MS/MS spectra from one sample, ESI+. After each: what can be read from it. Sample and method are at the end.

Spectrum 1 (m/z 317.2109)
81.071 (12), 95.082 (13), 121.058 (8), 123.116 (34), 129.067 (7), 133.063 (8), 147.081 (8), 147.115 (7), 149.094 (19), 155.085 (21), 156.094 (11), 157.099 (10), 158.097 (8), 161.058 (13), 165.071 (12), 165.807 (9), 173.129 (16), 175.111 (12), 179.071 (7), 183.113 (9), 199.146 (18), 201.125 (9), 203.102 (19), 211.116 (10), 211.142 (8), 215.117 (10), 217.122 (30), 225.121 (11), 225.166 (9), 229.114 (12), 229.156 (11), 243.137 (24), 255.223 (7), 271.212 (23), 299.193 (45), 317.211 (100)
Best ion formula, uncertain: C20H29O3+. Retention 266 s.

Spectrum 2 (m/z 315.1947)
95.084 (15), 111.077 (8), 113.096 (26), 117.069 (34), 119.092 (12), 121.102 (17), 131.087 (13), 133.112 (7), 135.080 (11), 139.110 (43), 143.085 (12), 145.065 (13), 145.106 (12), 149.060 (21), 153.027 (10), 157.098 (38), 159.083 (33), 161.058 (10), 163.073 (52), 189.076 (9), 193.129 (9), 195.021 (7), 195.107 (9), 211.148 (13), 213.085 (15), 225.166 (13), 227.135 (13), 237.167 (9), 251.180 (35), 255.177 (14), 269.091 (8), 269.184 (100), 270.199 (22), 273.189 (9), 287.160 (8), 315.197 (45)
Best ion formula, uncertain: C20H27O3+. Retention 281 s.

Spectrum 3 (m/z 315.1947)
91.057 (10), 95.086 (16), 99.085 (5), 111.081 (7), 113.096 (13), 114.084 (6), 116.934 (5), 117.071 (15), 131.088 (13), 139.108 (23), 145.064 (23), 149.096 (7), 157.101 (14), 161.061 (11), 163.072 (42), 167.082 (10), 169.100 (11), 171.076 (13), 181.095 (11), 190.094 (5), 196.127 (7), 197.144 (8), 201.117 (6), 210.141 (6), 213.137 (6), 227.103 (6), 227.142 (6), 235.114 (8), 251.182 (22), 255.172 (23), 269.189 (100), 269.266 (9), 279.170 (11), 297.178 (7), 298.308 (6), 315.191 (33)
Ion C20H27O3+, likely [M+H]+ of C20H26O3; structure open. Estimated probability 0.78. Retention 282 s.
Peak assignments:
  m/z 95.086 C7H11+
  m/z 111.081 C7H11O+
  m/z 113.096 C7H13O+
  m/z 117.071 C9H9+
  m/z 145.064 C10H9O+
  m/z 149.096 C10H13O+
  m/z 157.101 C12H13+
  m/z 169.100 C13H13+
  m/z 227.142 C16H19O+ (loss of C4H8O2)
  m/z 235.114 C17H15O+ (loss of C3H12O2)
  m/z 255.172 C18H23O+ (loss of C2H4O2)
  m/z 269.189 C19H25O+ (loss of CH2O2)

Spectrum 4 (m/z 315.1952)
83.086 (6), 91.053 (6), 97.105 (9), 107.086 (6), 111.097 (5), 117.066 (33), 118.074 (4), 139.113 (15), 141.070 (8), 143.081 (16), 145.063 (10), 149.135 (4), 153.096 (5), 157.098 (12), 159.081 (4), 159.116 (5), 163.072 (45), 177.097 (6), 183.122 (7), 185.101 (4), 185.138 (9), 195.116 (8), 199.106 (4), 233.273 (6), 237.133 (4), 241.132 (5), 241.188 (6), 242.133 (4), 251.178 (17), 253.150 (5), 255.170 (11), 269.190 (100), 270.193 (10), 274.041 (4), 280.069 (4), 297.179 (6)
Ion C20H27O3+, likely [M+H]+ of C20H26O3; structure open. Estimated probability 0.77. Retention 282 s.
Peak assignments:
  m/z 83.086 C6H11+
  m/z 91.053 C7H7+
  m/z 107.086 C8H11+
  m/z 139.113 C9H15O+
  m/z 141.070 C11H9+
  m/z 145.063 C10H9O+
  m/z 159.116 C12H15+
  m/z 195.116 C15H15+
  m/z 251.178 C19H23+ (loss of CH2O2 + H2O)
  m/z 269.190 C19H25O+ (loss of CH2O2)

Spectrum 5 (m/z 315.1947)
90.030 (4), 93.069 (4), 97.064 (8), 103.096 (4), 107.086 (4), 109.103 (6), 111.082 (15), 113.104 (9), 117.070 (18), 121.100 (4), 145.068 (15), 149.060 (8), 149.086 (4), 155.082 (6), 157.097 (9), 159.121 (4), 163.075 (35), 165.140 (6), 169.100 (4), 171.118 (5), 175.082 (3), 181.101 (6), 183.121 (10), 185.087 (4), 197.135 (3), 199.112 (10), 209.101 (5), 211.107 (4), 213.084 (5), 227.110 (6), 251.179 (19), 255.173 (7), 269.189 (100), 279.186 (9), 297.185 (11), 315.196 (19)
Ion C20H27O3+, likely [M+H]+ of C20H26O3; structure open. Estimated probability 0.80. Retention 283 s.
Peak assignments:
  m/z 97.064 C6H9O+
  m/z 107.086 C8H11+
  m/z 111.082 C7H11O+
  m/z 117.070 C9H9+
  m/z 149.060 C9H9O2+
  m/z 163.075 C10H11O2+
  m/z 169.100 C13H13+
  m/z 171.118 C13H15+
  m/z 181.101 C14H13+
  m/z 199.112 C14H15O+
  m/z 251.179 C19H23+ (loss of CH2O2 + H2O)
  m/z 255.173 C18H23O+ (loss of C2H4O2)
  m/z 269.189 C19H25O+ (loss of CH2O2)
  m/z 297.185 C20H25O2+ (loss of H2O)
  m/z 315.196 C20H27O3+ (precursor)

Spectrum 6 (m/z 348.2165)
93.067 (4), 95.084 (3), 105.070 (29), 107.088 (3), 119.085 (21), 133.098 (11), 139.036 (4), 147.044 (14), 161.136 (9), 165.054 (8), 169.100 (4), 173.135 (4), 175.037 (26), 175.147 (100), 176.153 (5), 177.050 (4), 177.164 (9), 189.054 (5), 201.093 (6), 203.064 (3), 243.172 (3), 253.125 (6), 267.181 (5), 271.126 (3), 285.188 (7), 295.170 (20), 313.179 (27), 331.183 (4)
Ion C20H30NO4+, likely [M+NH4]+ of C20H26O4; structure open. Estimated probability 0.83. Retention 291 s.
Peak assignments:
  m/z 105.070 C8H9+
  m/z 119.085 C9H11+
  m/z 147.044 C9H7O2+
  m/z 165.054 C9H9O3+
  m/z 175.037 C10H7O3+
  m/z 175.147 C13H19+
  m/z 177.164 C13H21+
  m/z 189.054 C11H9O3+
  m/z 201.093 C13H13O2+
  m/z 295.170 C20H23O2+ (loss of 2 H2O + NH3)
  m/z 313.179 C20H25O3+ (loss of H2O + NH3)

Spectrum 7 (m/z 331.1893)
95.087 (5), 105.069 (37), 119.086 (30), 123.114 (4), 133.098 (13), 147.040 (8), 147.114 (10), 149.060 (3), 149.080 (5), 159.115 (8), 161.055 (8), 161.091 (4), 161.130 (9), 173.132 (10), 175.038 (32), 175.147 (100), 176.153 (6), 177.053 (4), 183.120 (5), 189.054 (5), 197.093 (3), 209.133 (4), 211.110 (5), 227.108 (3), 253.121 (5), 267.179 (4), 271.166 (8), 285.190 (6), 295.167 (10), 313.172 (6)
Ion C20H27O4+, likely [M+H]+ of C20H26O4; structure open. Estimated probability 0.74. Retention 292 s.
Peak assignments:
  m/z 105.069 C8H9+
  m/z 119.086 C9H11+
  m/z 149.080 C6H13O4+
  m/z 159.115 C12H15+
  m/z 161.130 C12H17+
  m/z 173.132 C13H17+
  m/z 175.038 C10H7O3+
  m/z 175.147 C13H19+
  m/z 189.054 C11H9O3+
  m/z 209.133 C16H17+
  m/z 211.110 C15H15O+
  m/z 253.121 C17H17O2+ (loss of C3H10O2)
  m/z 271.166 C18H23O2+ (loss of C2H4O2)
  m/z 295.167 C20H23O2+ (loss of 2 H2O)

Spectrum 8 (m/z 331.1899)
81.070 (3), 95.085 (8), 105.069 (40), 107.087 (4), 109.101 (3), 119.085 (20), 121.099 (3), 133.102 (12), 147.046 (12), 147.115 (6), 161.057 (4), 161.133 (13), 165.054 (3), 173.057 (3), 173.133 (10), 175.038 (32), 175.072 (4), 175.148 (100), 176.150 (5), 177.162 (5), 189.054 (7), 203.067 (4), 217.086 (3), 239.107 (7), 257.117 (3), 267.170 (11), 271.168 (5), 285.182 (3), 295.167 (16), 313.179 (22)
Ion C20H27O4+, likely [M+H]+ of C20H26O4; structure open. Estimated probability 0.75. Retention 293 s.
Peak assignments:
  m/z 95.085 C7H11+
  m/z 105.069 C8H9+
  m/z 119.085 C9H11+
  m/z 133.102 C10H13+
  m/z 147.046 C9H7O2+
  m/z 147.115 C11H15+
  m/z 161.133 C12H17+
  m/z 173.133 C13H17+
  m/z 175.038 C10H7O3+
  m/z 175.148 C13H19+
  m/z 177.162 C13H21+
  m/z 189.054 C11H9O3+
  m/z 271.168 C18H23O2+ (loss of C2H4O2)
  m/z 295.167 C20H23O2+ (loss of 2 H2O)
  m/z 313.179 C20H25O3+ (loss of H2O)

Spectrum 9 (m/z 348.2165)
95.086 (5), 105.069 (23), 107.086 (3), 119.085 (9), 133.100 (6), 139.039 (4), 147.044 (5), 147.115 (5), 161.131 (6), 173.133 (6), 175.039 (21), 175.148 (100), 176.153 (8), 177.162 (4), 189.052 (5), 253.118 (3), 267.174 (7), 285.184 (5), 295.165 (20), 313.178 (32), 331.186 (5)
Ion C20H30NO4+, likely [M+NH4]+ of C20H26O4; structure open. Estimated probability 0.84. Retention 294 s.
Peak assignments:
  m/z 95.086 C7H11+
  m/z 105.069 C8H9+
  m/z 119.085 C9H11+
  m/z 133.100 C10H13+
  m/z 139.039 C7H7O3+
  m/z 147.044 C9H7O2+
  m/z 147.115 C11H15+
  m/z 161.131 C12H17+
  m/z 173.133 C13H17+
  m/z 175.039 C10H7O3+
  m/z 175.148 C13H19+
  m/z 177.162 C13H21+
  m/z 267.174 C19H23O+ (loss of CH7NO3)
  m/z 285.184 C19H25O2+ (loss of CH5NO2)
  m/z 295.165 C20H23O2+ (loss of 2 H2O + NH3)
  m/z 313.178 C20H25O3+ (loss of H2O + NH3)
  m/z 331.186 C20H27O4+ (loss of NH3)

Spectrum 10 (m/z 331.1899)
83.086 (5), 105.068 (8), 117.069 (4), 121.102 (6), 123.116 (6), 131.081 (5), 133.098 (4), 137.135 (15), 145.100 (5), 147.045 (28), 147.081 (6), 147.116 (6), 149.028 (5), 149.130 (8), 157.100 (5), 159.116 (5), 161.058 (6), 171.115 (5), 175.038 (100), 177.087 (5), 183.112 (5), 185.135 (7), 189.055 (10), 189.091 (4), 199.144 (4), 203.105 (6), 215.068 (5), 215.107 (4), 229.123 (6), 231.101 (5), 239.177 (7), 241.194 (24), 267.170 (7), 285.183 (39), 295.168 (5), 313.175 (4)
Ion C20H27O4+, likely [M+H]+ of C20H26O4; structure open. Estimated probability 0.86. Retention 300 s.
Peak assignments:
  m/z 83.086 C6H11+
  m/z 105.068 C8H9+
  m/z 121.102 C9H13+
  m/z 123.116 C9H15+
  m/z 145.100 C11H13+
  m/z 147.045 C9H7O2+
  m/z 147.081 C10H11O+
  m/z 147.116 C11H15+
  m/z 157.100 C12H13+
  m/z 159.116 C12H15+
  m/z 161.058 C10H9O2+
  m/z 171.115 C13H15+
  m/z 175.038 C10H7O3+
  m/z 189.055 C11H9O3+
  m/z 203.105 C13H15O2+
  m/z 215.068 C13H11O3+
  m/z 215.107 C14H15O2+
  m/z 229.123 C15H17O2+
  m/z 231.101 C14H15O3+
  m/z 239.177 C18H23+ (loss of C2H4O4)
  m/z 241.194 C18H25+ (loss of C2H2O4)
  m/z 285.183 C19H25O2+ (loss of CH2O2)
  m/z 295.168 C20H23O2+ (loss of 2 H2O)

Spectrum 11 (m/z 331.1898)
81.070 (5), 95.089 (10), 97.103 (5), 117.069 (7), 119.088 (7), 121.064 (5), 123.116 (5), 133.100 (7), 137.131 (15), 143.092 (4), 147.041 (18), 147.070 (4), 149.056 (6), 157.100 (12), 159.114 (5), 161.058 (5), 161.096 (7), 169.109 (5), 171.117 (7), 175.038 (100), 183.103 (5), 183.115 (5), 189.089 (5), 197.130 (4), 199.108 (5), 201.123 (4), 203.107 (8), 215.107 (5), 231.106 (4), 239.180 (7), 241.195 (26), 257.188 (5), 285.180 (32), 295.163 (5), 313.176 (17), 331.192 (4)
Ion C20H27O4+, likely [M+H]+ of C20H26O4; structure open. Estimated probability 0.84. Retention 301 s.
Peak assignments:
  m/z 81.070 C6H9+
  m/z 117.069 C9H9+
  m/z 121.064 C8H9O+
  m/z 123.116 C9H15+
  m/z 133.100 C10H13+
  m/z 137.131 C10H17+
  m/z 157.100 C12H13+
  m/z 161.058 C10H9O2+
  m/z 161.096 C11H13O+
  m/z 171.117 C13H15+
  m/z 175.038 C10H7O3+
  m/z 183.103 C10H15O3+
  m/z 183.115 C14H15+
  m/z 189.089 C12H13O2+
  m/z 203.107 C13H15O2+
  m/z 215.107 C14H15O2+
  m/z 239.180 C18H23+ (loss of C2H4O4)
  m/z 241.195 C18H25+ (loss of C2H2O4)
  m/z 257.188 C18H25O+ (loss of C2H2O3)
  m/z 313.176 C20H25O3+ (loss of H2O)
  m/z 331.192 C20H27O4+ (precursor)

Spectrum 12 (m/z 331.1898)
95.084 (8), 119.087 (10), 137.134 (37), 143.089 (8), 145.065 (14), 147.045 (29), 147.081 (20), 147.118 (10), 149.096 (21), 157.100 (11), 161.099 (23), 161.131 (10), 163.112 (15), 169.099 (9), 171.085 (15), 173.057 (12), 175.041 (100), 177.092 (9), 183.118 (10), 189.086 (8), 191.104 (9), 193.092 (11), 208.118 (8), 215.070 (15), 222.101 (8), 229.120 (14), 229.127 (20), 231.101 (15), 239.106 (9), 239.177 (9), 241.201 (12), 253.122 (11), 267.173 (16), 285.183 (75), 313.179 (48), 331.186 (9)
Ion C20H27O4+, likely [M+H]+ of C20H26O4; structure open. A better scan would help confirm this. Estimated probability 0.81. Retention 302 s.
Peak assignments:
  m/z 95.084 C7H11+
  m/z 137.134 C10H17+
  m/z 145.065 C10H9O+
  m/z 147.045 C9H7O2+
  m/z 147.081 C10H11O+
  m/z 147.118 C11H15+
  m/z 149.096 C10H13O+
  m/z 157.100 C12H13+
  m/z 161.131 C12H17+
  m/z 163.112 C11H15O+
  m/z 169.099 C13H13+
  m/z 177.092 C11H13O2+
  m/z 183.118 C14H15+
  m/z 215.070 C13H11O3+
  m/z 229.120 C15H17O2+
  m/z 231.101 C14H15O3+
  m/z 239.177 C18H23+ (loss of C2H4O4)
  m/z 253.122 C17H17O2+ (loss of C3H10O2)
  m/z 267.173 C19H23O+ (loss of CH2O2 + H2O)
  m/z 285.183 C19H25O2+ (loss of CH2O2)
  m/z 313.179 C20H25O3+ (loss of H2O)
  m/z 331.186 C20H27O4+ (precursor)

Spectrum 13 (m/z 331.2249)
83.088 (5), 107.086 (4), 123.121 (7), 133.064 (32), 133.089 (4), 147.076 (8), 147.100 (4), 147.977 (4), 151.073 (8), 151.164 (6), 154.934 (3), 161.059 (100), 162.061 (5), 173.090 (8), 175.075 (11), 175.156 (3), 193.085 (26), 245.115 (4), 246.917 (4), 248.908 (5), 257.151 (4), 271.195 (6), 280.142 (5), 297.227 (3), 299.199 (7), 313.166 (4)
Ion C21H31O3+, likely [M+H]+ of C21H30O3; structure open. Estimated probability 0.85. Retention 310 s.
Peak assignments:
  m/z 107.086 C8H11+
  m/z 133.064 C9H9O+
  m/z 151.073 C9H11O2+
  m/z 161.059 C10H9O2+
  m/z 175.075 C11H11O2+
  m/z 193.085 C11H13O3+
  m/z 257.151 C17H21O2+ (loss of C4H10O)
  m/z 299.199 C20H27O2+ (loss of CH4O)

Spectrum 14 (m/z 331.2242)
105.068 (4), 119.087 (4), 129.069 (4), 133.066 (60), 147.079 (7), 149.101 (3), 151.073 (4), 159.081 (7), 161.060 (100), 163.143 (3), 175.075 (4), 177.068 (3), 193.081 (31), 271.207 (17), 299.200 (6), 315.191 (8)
Ion C21H31O3+, likely [M+H]+ of C21H30O3; structure open. Estimated probability 0.74. Retention 310 s.
Peak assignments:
  m/z 133.066 C9H9O+
  m/z 147.079 C10H11O+
  m/z 151.073 C9H11O2+
  m/z 159.081 C11H11O+
  m/z 161.060 C10H9O2+
  m/z 175.075 C11H11O2+
  m/z 271.207 C19H27O+ (loss of C2H4O2)
  m/z 299.200 C20H27O2+ (loss of CH4O)
  m/z 315.191 C20H27O3+ (loss of CH4)

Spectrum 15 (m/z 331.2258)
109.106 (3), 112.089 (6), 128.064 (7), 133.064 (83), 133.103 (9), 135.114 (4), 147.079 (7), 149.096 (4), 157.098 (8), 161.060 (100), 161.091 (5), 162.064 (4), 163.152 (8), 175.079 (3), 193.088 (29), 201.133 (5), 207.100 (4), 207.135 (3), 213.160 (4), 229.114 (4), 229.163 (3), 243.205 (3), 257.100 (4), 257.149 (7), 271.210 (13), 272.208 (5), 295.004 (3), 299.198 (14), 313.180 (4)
Ion C21H31O3+, likely [M+H]+ of C21H30O3; structure open. A better scan would help confirm this. Estimated probability 0.76. Retention 311 s.
Peak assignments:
  m/z 133.064 C9H9O+
  m/z 147.079 C10H11O+
  m/z 149.096 C10H13O+
  m/z 161.060 C10H9O2+
  m/z 193.088 C11H13O3+
  m/z 207.100 C12H15O3+
  m/z 299.198 C20H27O2+ (loss of CH4O)

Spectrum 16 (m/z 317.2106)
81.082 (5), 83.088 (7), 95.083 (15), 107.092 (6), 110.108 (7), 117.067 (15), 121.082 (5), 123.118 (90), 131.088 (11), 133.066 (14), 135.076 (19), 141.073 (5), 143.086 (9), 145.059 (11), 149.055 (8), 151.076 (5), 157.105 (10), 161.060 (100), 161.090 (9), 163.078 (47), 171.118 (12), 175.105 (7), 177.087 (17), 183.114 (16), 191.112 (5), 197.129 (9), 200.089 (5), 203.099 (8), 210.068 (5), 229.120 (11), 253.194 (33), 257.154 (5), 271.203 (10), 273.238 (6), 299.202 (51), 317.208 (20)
Reads as calcium adduct ion (CaC17H34ONa+). Estimated probability 0.57. Retention 312 s.

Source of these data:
Organism or sample type: Euphorbia abdelkuri
Acquired on: Maxis II q-TOF
Preparation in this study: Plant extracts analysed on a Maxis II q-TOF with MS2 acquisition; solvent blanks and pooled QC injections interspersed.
Dataset: Various plant parts
